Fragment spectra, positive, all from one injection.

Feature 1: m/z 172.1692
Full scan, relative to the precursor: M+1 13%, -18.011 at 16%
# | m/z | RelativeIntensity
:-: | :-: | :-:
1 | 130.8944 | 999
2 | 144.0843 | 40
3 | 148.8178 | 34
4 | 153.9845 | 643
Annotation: Ion formula probably C10H22NO+. This scan alone may not settle the call. Some main peaks are unassigned, so the spectrum may be mixed. Retention time: 5.1 min. Collision energy 35.

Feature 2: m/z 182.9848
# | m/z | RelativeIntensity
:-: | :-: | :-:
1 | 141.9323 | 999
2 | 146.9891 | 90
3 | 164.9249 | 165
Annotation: Reads as inorganic or metal-containing ion. The spectrum may be mixed. Retention time: 5.3 min. Collision energy 35.

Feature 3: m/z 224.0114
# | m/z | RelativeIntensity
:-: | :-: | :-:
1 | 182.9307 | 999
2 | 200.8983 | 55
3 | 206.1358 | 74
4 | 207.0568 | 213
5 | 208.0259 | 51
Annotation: Reads as inorganic or metal-containing ion. This scan alone may not settle the call. The spectrum may be mixed. Retention time: 5.3 min. Collision energy 35.

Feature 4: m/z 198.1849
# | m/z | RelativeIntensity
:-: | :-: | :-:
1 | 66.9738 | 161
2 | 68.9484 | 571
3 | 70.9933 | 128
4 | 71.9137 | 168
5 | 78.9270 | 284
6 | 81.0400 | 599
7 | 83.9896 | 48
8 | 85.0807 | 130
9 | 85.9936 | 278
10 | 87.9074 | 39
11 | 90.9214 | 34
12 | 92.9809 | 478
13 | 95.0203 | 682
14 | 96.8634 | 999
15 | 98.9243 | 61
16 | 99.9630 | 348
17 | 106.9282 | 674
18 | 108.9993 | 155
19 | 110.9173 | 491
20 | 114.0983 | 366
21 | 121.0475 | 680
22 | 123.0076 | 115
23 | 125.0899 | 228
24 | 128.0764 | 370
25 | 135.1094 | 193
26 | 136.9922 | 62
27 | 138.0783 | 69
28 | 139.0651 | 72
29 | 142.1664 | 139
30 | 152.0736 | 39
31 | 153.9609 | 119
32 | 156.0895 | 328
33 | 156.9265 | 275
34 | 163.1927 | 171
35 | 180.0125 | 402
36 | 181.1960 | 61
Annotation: Ion formula probably C12H24NO+. Some main peaks are unassigned, so the spectrum may be mixed. The spectrum may be mixed. Retention time: 5.4 min. Collision energy 35.

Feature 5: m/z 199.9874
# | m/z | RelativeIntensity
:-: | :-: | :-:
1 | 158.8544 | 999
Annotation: Reads as inorganic or metal-containing ion. Retention time: 5.7 min. Collision energy 35.

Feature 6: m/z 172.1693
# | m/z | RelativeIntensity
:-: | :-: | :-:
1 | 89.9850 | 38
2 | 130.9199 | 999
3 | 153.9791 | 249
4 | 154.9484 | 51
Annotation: Ion formula probably C10H22NO+. This scan alone may not settle the call. Some main peaks are unassigned, so the spectrum may be mixed. Retention time: 5.7 min. Collision energy 35.

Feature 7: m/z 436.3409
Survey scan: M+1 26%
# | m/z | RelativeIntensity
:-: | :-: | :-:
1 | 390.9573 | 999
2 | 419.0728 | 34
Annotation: Ion formula probably C26H46NO4+. This scan alone may not settle the call. Some main peaks are unassigned, so the spectrum may be mixed. Retention time: 5.9 min. Collision energy 35.

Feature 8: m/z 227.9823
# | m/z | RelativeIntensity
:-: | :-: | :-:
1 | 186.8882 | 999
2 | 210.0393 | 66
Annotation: Reads as inorganic or metal-containing ion. This scan alone may not settle the call. Retention time: 5.9 min. Collision energy 35.

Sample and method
Listed for the study as a whole: Petroselinum crispum, blank sample
Acquired on: LTQ-FT (Thermo Fisher Scientific)
Sample metadata: cultivar: Paramount; treatment: greenhouse grown, 34S labeled; tissue: shoot; organism: Petroselinum crispum
Project: LC-MS analysis of parsley
Repository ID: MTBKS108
